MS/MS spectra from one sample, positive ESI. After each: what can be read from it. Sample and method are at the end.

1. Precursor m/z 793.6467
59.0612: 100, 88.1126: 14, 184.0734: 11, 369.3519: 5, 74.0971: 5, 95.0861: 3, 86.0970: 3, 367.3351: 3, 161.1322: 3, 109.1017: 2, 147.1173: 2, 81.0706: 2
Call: Fragments with one fitting formula: 88.1126 C5H14N+, 74.0971 C4H12N+, 59.0612 C2H7N2+. Formula: undetermined. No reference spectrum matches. Retention 648 s.

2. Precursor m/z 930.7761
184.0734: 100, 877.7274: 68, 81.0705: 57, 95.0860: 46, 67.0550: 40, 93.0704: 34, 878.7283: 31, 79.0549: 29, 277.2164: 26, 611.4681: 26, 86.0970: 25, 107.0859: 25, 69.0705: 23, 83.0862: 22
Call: Fragments with one fitting formula: 107.0859 C8H11+, 95.0860 C7H11+, 93.0704 C7H9+, 86.0970 C5H12N+, 83.0862 C6H11+, 81.0705 C6H9+, 79.0549 C6H7+, 69.0705 C5H9+, 67.0550 C5H7+. Formula: undetermined. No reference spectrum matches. Retention 641 s.

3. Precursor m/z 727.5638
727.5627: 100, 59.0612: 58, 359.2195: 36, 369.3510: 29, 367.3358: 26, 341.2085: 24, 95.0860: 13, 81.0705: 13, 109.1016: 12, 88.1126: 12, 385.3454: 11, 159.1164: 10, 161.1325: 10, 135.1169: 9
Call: Tentative composition C47H76NaO4+. Another ion of the same compound would help confirm this. Estimated probability 0.65. Retention 645 s.
Peak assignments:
m/z 81.0705 C6H9+
m/z 95.0860 C7H11+
m/z 109.1016 C8H13+
m/z 135.1169 C10H15+
m/z 159.1164 C12H15+
m/z 161.1325 C12H17+
m/z 341.2085 C20H30NaO3+
m/z 359.2195 C20H32NaO4+
m/z 727.5627 C47H76NaO4+ precursor

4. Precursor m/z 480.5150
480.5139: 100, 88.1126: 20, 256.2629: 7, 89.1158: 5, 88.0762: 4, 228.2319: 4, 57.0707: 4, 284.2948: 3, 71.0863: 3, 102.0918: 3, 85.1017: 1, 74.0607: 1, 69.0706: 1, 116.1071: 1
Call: Tentative composition C32H66NO+. A better scan would help confirm this. Estimated probability 0.50. Retention 652 s.
Chance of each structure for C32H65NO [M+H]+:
CCCCCCCCCCCCCCCCCCCCCCCCCCC(=O)NCCCCC (in silico) (0.05)
N-hexadecylhexadecanamide, CCCCCCCCCCCCCCCCNC(=O)CCCCCCCCCCCCCCC (0.04)
N-tetradecyloctadecanamide, CCCCCCCCCCCCCCCCCC(=O)NCCCCCCCCCCCCCC (0.03)
not listed (0.88)
Peak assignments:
m/z 57.0707 C4H9+
m/z 69.0706 C5H9+
m/z 71.0863 C5H11+
m/z 74.0607 C3H8NO+
m/z 85.1017 C6H13+
m/z 88.0762 C4H10NO+
m/z 88.1126 C5H14N+
m/z 102.0918 C5H12NO+
m/z 116.1071 C6H14NO+
m/z 228.2319 C14H30NO+
m/z 256.2629 C16H34NO+
m/z 284.2948 C18H38NO+
m/z 480.5139 C32H66NO+ precursor

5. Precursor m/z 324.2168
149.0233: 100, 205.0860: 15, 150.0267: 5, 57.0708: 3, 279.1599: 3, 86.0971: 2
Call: [M+NH4]+ of C18H26O4; a weak lead is 2-O-(3-methylbutyl) 1-O-pentyl benzene-1,2-dicarboxylate, CCCCCOC(=O)c1ccccc1C(=O)OCCC(C)C or something close to it. Estimated probability 0.51. Retention 643 s.
Peak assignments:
m/z 149.0233 C8H5O3+

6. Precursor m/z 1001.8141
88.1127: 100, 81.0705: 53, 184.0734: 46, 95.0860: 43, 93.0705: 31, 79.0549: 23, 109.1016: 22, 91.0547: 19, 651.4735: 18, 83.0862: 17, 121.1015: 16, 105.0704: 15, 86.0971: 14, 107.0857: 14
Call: Fragments with one fitting formula: 121.1015 C9H13+, 109.1016 C8H13+, 107.0857 C8H11+, 105.0704 C8H9+, 95.0860 C7H11+, 93.0705 C7H9+, 91.0547 C7H7+, 88.1127 C5H14N+, 86.0971 C5H12N+, 83.0862 C6H11+, 81.0705 C6H9+, 79.0549 C6H7+. Possible markers: 91.0547 (benzyl or tropylium). Formula: undetermined. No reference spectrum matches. Retention 641 s.

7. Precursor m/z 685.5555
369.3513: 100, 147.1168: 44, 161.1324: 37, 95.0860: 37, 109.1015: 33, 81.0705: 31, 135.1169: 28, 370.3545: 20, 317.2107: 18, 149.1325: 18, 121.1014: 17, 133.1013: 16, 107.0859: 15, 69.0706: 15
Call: Tentatively the lipid CE 18:3;O (C45H74O3, [M+Na]+). Another ion of the same compound would help confirm this. Estimated probability 0.51. Retention 649 s.
Peak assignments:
m/z 69.0706 C5H9+
m/z 81.0705 C6H9+
m/z 95.0860 C7H11+
m/z 107.0859 C8H11+
m/z 109.1015 C8H13+
m/z 121.1014 C9H13+
m/z 133.1013 C10H13+
m/z 135.1169 C10H15+
m/z 147.1168 C11H15+
m/z 149.1325 C11H17+
m/z 161.1324 C12H17+

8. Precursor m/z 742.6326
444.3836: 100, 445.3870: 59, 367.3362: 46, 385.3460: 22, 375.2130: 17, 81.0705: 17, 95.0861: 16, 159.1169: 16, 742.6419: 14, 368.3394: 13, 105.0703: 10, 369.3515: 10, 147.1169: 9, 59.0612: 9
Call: Tentative composition C47H84NO5+. A better scan would help confirm this. Estimated probability 0.54. Retention 646 s.
Peak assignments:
m/z 81.0705 C6H9+
m/z 95.0861 C7H11+
m/z 105.0703 C8H9+
m/z 147.1169 C11H15+
m/z 159.1169 C12H15+
m/z 367.3362 C27H43+
m/z 369.3515 C27H45+
m/z 385.3460 C27H45O+
m/z 444.3836 C29H50NO2+
m/z 742.6419 C47H84NO5+ precursor

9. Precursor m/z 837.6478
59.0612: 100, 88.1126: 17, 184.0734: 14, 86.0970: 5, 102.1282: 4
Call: Fragments with one fitting formula: 88.1126 C5H14N+, 59.0612 C2H7N2+. Formula: undetermined. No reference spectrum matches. Retention 648 s.

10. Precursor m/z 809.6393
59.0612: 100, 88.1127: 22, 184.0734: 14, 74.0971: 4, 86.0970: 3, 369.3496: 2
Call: Tentatively the lipid SM 40:2;O2 (C45H89N2O6P, [M+Na]+). The selected precursor is its M+2 isotope peak. Estimated probability 0.58. Retention 647 s.

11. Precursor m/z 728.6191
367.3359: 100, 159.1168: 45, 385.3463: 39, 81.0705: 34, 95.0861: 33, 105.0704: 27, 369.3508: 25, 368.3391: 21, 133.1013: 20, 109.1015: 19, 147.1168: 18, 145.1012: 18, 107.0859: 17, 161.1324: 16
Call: Likely formula C46H78O5 ([M+NH4]+, ion C46H82NO5+). A better scan would help confirm this. Estimated probability 0.72. Retention 650 s.
Peak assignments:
m/z 81.0705 C6H9+
m/z 95.0861 C7H11+
m/z 105.0704 C8H9+
m/z 107.0859 C8H11+
m/z 109.1015 C8H13+
m/z 133.1013 C10H13+
m/z 145.1012 C11H13+
m/z 147.1168 C11H15+
m/z 159.1168 C12H15+
m/z 161.1324 C12H17+
m/z 367.3359 C27H43+
m/z 369.3508 C27H45+
m/z 385.3463 C27H45O+

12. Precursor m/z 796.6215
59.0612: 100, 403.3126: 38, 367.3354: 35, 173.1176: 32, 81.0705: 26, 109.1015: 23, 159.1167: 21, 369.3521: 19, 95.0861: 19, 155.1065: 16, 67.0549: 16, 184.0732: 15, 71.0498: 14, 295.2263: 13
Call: Tentative composition C44H88NNaO7P+. A better scan would help confirm this. Estimated probability 0.72. Retention 649 s.
Peak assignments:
m/z 67.0549 C5H7+
m/z 71.0498 C4H7O+
m/z 81.0705 C6H9+
m/z 95.0861 C7H11+
m/z 109.1015 C8H13+
m/z 155.1065 C9H15O2+
m/z 159.1167 C12H15+
m/z 173.1176 C9H17O3+

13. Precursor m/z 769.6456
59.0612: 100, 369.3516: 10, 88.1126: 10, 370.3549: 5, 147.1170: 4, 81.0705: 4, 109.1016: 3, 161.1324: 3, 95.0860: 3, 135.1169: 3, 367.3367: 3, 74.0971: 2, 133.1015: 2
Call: Fragments with one fitting formula: 88.1126 C5H14N+, 59.0612 C2H7N2+. Formula: undetermined. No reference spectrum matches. Retention 650 s.

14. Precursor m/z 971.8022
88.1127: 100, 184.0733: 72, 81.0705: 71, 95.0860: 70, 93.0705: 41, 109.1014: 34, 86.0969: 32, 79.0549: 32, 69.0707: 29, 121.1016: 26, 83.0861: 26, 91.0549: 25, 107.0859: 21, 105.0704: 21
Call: Fragments with one fitting formula: 121.1016 C9H13+, 109.1014 C8H13+, 107.0859 C8H11+, 105.0704 C8H9+, 95.0860 C7H11+, 93.0705 C7H9+, 91.0549 C7H7+, 88.1127 C5H14N+, 86.0969 C5H12N+, 83.0861 C6H11+, 81.0705 C6H9+, 79.0549 C6H7+, 69.0707 C5H9+. Possible markers: 91.0549 (benzyl or tropylium). Formula: undetermined. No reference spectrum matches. Retention 641 s.

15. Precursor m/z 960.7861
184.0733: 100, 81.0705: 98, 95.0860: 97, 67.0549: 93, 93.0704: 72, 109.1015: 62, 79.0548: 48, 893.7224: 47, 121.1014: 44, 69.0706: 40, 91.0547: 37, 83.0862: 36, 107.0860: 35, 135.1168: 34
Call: Fragments with one fitting formula: 135.1168 C10H15+, 121.1014 C9H13+, 109.1015 C8H13+, 107.0860 C8H11+, 95.0860 C7H11+, 93.0704 C7H9+, 91.0547 C7H7+, 83.0862 C6H11+, 81.0705 C6H9+, 79.0548 C6H7+, 69.0706 C5H9+, 67.0549 C5H7+. Possible markers: 91.0547 (benzyl or tropylium). Formula: undetermined. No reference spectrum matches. Retention 645 s.

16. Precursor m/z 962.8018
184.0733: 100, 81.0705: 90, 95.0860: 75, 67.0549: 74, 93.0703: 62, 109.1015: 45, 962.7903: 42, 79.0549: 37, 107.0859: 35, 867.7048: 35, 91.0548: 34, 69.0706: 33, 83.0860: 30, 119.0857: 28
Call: Fragments with one fitting formula: 119.0857 C9H11+, 109.1015 C8H13+, 107.0859 C8H11+, 95.0860 C7H11+, 93.0703 C7H9+, 91.0548 C7H7+, 83.0860 C6H11+, 81.0705 C6H9+, 79.0549 C6H7+, 69.0706 C5H9+, 67.0549 C5H7+. Possible markers: 91.0548 (benzyl or tropylium). Formula: undetermined. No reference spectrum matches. Retention 640 s.

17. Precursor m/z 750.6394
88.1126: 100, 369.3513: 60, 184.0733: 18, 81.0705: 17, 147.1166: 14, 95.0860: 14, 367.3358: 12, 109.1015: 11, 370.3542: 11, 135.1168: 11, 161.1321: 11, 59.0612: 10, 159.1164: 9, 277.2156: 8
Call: Tentative composition C49H84NO4+. Estimated probability 0.50. Retention 644 s.
Peak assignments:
m/z 81.0705 C6H9+
m/z 95.0860 C7H11+
m/z 109.1015 C8H13+
m/z 135.1168 C10H15+
m/z 147.1166 C11H15+
m/z 159.1164 C12H15+
m/z 161.1321 C12H17+
m/z 277.2156 C18H29O2+
m/z 367.3358 C27H43+
m/z 369.3513 C27H45+

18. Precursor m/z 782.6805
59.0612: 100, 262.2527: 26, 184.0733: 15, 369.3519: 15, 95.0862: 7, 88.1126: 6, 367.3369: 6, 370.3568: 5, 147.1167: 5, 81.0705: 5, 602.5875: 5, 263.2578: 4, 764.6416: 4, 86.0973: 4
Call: Fragments with one fitting formula: 95.0862 C7H11+, 88.1126 C5H14N+, 59.0612 C2H7N2+. Formula: undetermined. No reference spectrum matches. Retention 646 s.

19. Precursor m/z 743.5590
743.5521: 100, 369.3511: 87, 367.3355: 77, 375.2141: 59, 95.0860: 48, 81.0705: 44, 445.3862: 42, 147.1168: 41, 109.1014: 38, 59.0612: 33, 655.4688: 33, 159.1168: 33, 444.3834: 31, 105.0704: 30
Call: Fragments with one fitting formula: 159.1168 C12H15+, 147.1168 C11H15+, 109.1014 C8H13+, 105.0704 C8H9+, 95.0860 C7H11+, 81.0705 C6H9+, 59.0612 C2H7N2+. Formula: undetermined. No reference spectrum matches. Retention 643 s.

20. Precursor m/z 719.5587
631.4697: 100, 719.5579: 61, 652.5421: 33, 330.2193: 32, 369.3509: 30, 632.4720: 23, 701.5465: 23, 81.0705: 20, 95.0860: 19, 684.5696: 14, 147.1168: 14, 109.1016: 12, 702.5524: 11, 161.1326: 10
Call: Tentative composition C47H75O5+. A better scan would help confirm this. Retention 652 s.

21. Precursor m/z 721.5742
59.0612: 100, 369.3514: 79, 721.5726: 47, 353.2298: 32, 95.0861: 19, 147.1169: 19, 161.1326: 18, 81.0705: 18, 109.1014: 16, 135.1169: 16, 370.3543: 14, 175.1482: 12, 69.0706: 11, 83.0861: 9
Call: Tentative composition C47H77O5+. Another ion of the same compound would help confirm this. Estimated probability 0.86. Retention 647 s.
Peak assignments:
m/z 69.0706 C5H9+
m/z 81.0705 C6H9+
m/z 83.0861 C6H11+
m/z 95.0861 C7H11+
m/z 109.1014 C8H13+
m/z 135.1169 C10H15+
m/z 147.1169 C11H15+
m/z 161.1326 C12H17+
m/z 175.1482 C13H19+
m/z 369.3514 C27H45+
m/z 721.5726 C47H77O5+ precursor

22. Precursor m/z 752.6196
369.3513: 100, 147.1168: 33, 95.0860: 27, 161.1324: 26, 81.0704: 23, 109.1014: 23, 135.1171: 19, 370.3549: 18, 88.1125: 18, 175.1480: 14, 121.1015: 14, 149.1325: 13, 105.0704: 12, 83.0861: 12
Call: Tentative composition C46H83NNaO5+. Another ion of the same compound would help confirm this. Estimated probability 0.61. Retention 653 s.
Peak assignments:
m/z 81.0704 C6H9+
m/z 83.0861 C6H11+
m/z 88.1125 C5H14N+
m/z 95.0860 C7H11+
m/z 105.0704 C8H9+
m/z 109.1014 C8H13+
m/z 121.1015 C9H13+
m/z 135.1171 C10H15+
m/z 147.1168 C11H15+
m/z 149.1325 C11H17+
m/z 161.1324 C12H17+
m/z 175.1480 C13H19+

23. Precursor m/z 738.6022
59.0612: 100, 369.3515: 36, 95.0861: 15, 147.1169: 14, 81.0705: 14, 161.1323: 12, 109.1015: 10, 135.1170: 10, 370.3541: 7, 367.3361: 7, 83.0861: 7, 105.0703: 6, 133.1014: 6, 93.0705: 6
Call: The ion is C47H80NO5+. Some main peaks are unassigned, so the spectrum may be mixed. Retention 650 s.

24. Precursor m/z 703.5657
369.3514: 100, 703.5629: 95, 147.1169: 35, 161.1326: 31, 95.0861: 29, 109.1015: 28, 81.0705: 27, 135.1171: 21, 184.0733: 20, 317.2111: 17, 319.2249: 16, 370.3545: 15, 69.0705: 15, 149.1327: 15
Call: Tentative composition C45H76NaO4+. A better scan would help confirm this. Estimated probability 0.61. Retention 650 s.
Peak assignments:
m/z 69.0705 C5H9+
m/z 81.0705 C6H9+
m/z 95.0861 C7H11+
m/z 109.1015 C8H13+
m/z 135.1171 C10H15+
m/z 147.1169 C11H15+
m/z 149.1327 C11H17+
m/z 161.1326 C12H17+
m/z 319.2249 C18H32NaO3+
m/z 703.5629 C45H76NaO4+ precursor

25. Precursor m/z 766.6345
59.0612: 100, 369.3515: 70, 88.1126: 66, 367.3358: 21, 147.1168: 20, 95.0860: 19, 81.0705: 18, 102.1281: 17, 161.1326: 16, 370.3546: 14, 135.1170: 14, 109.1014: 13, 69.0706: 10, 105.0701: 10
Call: Fragments with one fitting formula: 161.1326 C12H17+, 147.1168 C11H15+, 135.1170 C10H15+, 109.1014 C8H13+, 105.0701 C8H9+, 102.1281 C6H16N+, 95.0860 C7H11+, 88.1126 C5H14N+, 81.0705 C6H9+, 69.0706 C5H9+, 59.0612 C2H7N2+. Formula: undetermined. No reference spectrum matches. Retention 640 s.

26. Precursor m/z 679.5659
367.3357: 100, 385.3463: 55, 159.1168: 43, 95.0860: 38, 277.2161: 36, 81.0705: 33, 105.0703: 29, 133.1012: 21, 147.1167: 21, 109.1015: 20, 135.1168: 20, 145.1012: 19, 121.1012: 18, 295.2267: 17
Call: Tentative composition C45H75O4+. Class: Steroids and steroid derivatives. Estimated probability 0.74. Retention 652 s.
Peak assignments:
m/z 81.0705 C6H9+
m/z 95.0860 C7H11+
m/z 105.0703 C8H9+
m/z 109.1015 C8H13+
m/z 121.1012 C9H13+
m/z 133.1012 C10H13+
m/z 135.1168 C10H15+
m/z 145.1012 C11H13+
m/z 147.1167 C11H15+
m/z 159.1168 C12H15+
m/z 277.2161 C18H29O2+
m/z 295.2267 C18H31O3+
m/z 367.3357 C27H43+
m/z 385.3463 C27H45O+

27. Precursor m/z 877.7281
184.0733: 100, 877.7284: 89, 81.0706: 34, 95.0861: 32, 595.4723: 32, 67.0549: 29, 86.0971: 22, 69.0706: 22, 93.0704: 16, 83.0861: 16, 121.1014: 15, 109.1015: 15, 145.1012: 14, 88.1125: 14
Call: Tentative composition C49H100N2O8P+. The selected precursor is its M+2 isotope peak. Estimated probability 0.52. Retention 641 s.

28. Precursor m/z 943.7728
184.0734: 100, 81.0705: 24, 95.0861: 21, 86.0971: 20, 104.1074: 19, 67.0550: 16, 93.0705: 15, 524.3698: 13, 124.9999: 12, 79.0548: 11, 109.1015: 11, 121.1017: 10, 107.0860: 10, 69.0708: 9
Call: Fragments with one fitting formula: 121.1017 C9H13+, 109.1015 C8H13+, 107.0860 C8H11+, 104.1074 C5H14NO+, 95.0861 C7H11+, 93.0705 C7H9+, 86.0971 C5H12N+, 81.0705 C6H9+, 79.0548 C6H7+, 69.0708 C5H9+, 67.0550 C5H7+. Possible markers: 104.1074 (choline). Formula: undetermined. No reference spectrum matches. Retention 643 s.

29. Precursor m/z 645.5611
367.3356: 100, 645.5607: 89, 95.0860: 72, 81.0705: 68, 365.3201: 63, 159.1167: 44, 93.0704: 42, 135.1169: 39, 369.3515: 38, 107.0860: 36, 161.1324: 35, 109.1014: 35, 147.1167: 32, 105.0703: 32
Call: Tentative composition C45H73O2+. Another ion of the same compound would help confirm this. Estimated probability 0.70. Retention 651 s.
Peak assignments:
m/z 81.0705 C6H9+
m/z 93.0704 C7H9+
m/z 95.0860 C7H11+
m/z 105.0703 C8H9+
m/z 107.0860 C8H11+
m/z 109.1014 C8H13+
m/z 135.1169 C10H15+
m/z 147.1167 C11H15+
m/z 159.1167 C12H15+
m/z 161.1324 C12H17+
m/z 365.3201 C27H41+
m/z 367.3356 C27H43+
m/z 369.3515 C27H45+
m/z 645.5607 C45H73O2+ precursor

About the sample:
Species: Homo sapiens
Material: plasma
Extract: chloroform/methanol (2:1)
Data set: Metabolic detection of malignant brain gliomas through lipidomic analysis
